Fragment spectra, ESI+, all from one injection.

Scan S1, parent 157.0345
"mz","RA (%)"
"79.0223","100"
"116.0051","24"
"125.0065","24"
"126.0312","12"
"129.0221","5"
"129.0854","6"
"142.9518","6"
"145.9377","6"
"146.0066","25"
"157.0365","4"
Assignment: Ion formula C4H13O2S2+; adduct and structure open. A better scan would help confirm this. Eluted at 2.5 min.

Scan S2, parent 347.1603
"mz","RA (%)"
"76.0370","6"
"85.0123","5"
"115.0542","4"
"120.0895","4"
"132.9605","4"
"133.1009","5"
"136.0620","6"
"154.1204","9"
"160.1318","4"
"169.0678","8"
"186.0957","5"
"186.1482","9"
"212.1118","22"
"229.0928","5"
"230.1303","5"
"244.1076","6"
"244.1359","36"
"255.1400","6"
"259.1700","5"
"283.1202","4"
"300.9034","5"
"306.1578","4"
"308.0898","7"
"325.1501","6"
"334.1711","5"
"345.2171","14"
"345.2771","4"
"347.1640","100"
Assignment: Fragments with one fitting formula: 133.1009 C10H13+, 115.0542 C9H7+. Eluted at 2.5 min.

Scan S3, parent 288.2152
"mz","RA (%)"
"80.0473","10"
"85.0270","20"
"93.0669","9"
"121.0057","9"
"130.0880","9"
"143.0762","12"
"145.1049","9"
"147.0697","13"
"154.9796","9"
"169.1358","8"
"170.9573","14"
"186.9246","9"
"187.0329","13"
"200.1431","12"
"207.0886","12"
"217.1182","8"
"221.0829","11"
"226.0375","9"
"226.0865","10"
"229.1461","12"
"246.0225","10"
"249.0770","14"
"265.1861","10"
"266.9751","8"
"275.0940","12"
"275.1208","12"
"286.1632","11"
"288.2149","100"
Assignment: Best ion formula, uncertain: C15H30NO4+. A better scan would help confirm this. Eluted at 2.6 min.

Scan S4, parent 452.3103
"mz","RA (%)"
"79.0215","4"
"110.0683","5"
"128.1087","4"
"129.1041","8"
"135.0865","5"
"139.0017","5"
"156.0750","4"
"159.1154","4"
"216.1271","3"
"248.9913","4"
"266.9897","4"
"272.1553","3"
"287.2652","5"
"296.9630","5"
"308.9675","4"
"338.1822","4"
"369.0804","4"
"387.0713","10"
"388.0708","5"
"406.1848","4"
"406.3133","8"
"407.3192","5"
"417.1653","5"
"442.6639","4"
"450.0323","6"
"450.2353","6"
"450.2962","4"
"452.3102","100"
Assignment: Best ion formula, uncertain: C24H42N3O5+. The call may need more than this one scan. Eluted at 2.6 min.

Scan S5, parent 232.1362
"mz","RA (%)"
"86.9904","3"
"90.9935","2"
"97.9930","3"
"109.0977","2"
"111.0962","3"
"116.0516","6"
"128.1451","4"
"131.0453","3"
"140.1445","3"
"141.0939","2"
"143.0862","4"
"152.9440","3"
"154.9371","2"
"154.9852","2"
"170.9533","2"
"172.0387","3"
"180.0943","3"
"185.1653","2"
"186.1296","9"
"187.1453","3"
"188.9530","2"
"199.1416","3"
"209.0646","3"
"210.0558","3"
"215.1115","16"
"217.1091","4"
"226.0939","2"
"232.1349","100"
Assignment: Best ion formula, uncertain: C11H22NO2S+. The call may need more than this one scan. Eluted at 2.6 min.

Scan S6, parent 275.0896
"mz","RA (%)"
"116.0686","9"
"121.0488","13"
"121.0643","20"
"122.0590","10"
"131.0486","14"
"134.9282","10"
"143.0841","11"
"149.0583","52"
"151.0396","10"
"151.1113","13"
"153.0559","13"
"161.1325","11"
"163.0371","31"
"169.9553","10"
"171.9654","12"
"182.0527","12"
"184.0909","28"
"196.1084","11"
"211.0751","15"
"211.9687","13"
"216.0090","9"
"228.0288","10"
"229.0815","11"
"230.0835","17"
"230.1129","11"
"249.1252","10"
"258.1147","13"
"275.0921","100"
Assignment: Unknown. Eluted at 2.6 min.

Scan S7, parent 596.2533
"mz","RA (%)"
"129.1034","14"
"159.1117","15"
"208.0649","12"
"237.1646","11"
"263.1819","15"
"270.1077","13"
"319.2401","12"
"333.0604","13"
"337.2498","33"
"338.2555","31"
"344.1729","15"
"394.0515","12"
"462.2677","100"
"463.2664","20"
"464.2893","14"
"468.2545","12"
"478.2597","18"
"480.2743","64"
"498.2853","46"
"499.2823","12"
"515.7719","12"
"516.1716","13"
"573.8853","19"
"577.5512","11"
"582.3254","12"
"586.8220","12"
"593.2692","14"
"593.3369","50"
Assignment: Best ion formula, uncertain: C26H46NO10S2+. Likely class: Steroids and steroid derivatives. Eluted at 2.7 min.
Peak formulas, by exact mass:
- 237.1646 C15H25S+
- 263.1819 C17H27S+
- 319.2401 C24H31+
- 333.0604 C13H17O8S+
- 337.2498 C24H33O+
- 344.1729 C13H30NO7S+
- 478.2597 C22H40NO10+
- 498.2853 C26H44NO6S+ (H2O4S lost)
- 516.1716 C23H34NO8S2+ (C3H12O2 lost)
Candidates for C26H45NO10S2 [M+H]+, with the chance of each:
- 3-Sulfocholyltaurine, CC(CCC(=O)NCCS(=O)(=O)O)C1CCC2C3C(O)CC4CC(OS(=O)(=O)O)CCC4(C)C3CC(O)C12C (0.21)
- CC(CCC(=O)NCCS(=O)(=O)O)C1CCC2C3C(OS(=O)(=O)O)CC4CC(O)CCC4(C)C3CC(O)C12C (0.06)
- CC(CCC(=O)NCCS(=O)(=O)O)C1CCC2C3C(OS(=O)(=O)O)C(O)C4CC(O)CCC4(C)C3CCC12C (0.04)
- other (0.69)

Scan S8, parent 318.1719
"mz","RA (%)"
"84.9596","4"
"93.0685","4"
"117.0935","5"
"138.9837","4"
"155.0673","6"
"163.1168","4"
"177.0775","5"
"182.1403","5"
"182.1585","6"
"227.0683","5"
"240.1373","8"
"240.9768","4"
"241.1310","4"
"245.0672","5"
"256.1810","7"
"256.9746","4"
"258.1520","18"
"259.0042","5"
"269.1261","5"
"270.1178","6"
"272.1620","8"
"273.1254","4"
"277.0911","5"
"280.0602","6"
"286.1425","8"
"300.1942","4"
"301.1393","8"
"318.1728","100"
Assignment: Losses from the precursor: C2H4O2 to 258.1520. Eluted at 2.7 min.

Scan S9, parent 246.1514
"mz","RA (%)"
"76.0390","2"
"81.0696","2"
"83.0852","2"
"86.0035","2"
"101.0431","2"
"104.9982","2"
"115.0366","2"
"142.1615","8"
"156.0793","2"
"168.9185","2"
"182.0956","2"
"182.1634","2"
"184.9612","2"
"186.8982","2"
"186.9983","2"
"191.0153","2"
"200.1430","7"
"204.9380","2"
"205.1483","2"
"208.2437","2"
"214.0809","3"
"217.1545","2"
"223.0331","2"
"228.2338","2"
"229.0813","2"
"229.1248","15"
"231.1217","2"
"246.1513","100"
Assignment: Best ion formula, uncertain: C12H24NO2S+. Eluted at 2.8 min.

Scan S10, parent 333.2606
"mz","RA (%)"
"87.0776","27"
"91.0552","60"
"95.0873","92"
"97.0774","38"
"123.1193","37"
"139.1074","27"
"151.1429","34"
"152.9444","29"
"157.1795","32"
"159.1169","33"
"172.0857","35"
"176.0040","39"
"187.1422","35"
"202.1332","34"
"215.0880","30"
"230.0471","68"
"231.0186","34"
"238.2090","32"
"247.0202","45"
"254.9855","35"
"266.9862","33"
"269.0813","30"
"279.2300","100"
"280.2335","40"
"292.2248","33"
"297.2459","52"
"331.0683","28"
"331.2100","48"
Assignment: Losses from the precursor: 3 H2O to 279.2300. Fragments with one fitting formula: 159.1169 C12H15+. Eluted at 2.8 min.

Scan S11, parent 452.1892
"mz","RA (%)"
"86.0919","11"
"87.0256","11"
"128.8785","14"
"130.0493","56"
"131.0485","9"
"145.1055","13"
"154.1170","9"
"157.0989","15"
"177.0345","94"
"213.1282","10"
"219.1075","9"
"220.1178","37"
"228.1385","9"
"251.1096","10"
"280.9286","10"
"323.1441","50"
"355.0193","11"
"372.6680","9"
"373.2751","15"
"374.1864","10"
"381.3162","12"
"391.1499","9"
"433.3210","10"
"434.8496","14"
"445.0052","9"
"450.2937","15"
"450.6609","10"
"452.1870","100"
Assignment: Losses from the precursor: C5H7NO3 to 323.1441. Fragments with one fitting formula: 130.0493 C5H8NO3+. Eluted at 2.8 min.

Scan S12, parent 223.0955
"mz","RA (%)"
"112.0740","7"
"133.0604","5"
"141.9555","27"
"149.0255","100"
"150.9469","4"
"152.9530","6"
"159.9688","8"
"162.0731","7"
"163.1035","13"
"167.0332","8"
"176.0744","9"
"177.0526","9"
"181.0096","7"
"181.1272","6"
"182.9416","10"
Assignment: Best ion formula, uncertain: C12H15O4+. Some main peaks are unassigned, so the spectrum may be mixed. Eluted at 2.9 min.

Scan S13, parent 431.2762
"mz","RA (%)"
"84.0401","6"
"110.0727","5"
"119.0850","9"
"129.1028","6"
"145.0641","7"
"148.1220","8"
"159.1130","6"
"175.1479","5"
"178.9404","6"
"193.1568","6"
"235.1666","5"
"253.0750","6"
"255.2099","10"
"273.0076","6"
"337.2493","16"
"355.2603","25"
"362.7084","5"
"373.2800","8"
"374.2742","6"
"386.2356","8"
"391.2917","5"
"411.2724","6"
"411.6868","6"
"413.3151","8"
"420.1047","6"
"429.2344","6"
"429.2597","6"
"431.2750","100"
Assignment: Fragments with one fitting formula: 129.1028 C6H13N2O+, 119.0850 C9H11+. Formula candidates: C24H40NaO5+ (46% of fragment height). Eluted at 3.0 min.

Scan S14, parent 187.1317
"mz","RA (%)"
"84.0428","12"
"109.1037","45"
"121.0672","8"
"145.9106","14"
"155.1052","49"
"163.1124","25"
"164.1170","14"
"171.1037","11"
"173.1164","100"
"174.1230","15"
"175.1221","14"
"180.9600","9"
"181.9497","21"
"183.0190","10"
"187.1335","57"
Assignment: Best ion formula, uncertain: C10H19O3+. A better scan would help confirm this. Eluted at 3.0 min.

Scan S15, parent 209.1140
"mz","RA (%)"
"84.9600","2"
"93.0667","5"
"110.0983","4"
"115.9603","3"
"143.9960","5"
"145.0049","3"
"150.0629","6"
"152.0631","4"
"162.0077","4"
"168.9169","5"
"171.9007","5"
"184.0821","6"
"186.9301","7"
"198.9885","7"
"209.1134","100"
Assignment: Best ion formula, uncertain: C10H18NaO3+. This ion alone may not settle the call. Eluted at 3.0 min.

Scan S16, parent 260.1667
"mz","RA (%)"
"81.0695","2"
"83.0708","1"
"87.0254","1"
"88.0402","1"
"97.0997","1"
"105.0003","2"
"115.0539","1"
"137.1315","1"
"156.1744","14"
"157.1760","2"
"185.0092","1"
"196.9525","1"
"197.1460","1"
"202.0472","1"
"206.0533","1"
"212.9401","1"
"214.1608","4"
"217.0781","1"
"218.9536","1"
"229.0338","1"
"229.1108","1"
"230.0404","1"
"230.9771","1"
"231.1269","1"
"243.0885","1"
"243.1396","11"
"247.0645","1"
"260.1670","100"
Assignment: Losses from the precursor: NH3 to 243.1396, CH2O2 to 214.1608. Formula candidates: C13H26NO2S+ (59% of fragment height). The first would be C13H25NO2S as [M+H]+. Assuming C13H26NO2S+: assigned ions: 243.1396 C13H23O2S+, 214.1608 C12H24NS+, 156.1744 C10H22N+, 137.1315 C10H17+, 115.0539 C9H7+, 105.0003 C3H5O2S+, 97.0997 C7H13+, 87.0254 C4H7S+, 81.0695 C6H9+. Eluted at 3.0 min.

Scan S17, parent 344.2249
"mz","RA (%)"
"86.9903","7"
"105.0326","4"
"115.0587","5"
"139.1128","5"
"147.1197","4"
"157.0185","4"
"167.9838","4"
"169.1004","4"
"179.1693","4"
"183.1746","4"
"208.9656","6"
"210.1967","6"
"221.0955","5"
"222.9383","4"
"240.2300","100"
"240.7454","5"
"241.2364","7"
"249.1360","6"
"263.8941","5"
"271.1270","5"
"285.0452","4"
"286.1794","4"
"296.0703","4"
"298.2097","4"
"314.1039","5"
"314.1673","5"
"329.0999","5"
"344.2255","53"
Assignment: Best ion formula, uncertain: C14H34NO8+. The call may need more than this one scan. Eluted at 3.1 min.

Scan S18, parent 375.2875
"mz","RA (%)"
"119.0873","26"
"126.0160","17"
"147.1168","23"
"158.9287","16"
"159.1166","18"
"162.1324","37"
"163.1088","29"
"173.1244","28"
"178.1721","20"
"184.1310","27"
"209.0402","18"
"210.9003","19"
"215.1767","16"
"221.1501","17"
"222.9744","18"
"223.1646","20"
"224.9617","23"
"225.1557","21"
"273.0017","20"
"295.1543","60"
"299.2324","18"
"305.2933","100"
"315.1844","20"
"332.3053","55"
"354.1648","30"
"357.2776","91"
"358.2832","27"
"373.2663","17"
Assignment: Best ion formula, uncertain: C24H39O3+. Some main peaks are unassigned, so the spectrum may be mixed. Eluted at 3.3 min.

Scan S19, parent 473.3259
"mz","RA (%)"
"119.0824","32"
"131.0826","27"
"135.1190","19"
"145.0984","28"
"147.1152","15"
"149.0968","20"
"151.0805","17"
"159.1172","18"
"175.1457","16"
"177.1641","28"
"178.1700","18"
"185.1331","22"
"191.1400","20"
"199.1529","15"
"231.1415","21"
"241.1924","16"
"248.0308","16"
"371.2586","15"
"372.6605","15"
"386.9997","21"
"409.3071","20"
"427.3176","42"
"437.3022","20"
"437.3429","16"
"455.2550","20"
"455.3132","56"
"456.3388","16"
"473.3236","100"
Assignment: Losses from the precursor: H2O to 455.3132, 2 H2O to 437.3022, CH2O2 to 427.3176, CH2O2 + H2O to 409.3071. Fragments with one fitting formula: 159.1172 C12H15+. Eluted at 3.3 min.

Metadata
Source: Mus musculus
Acquired on: maXis
Sample metadata: health: autism spectrum disorder model
Project: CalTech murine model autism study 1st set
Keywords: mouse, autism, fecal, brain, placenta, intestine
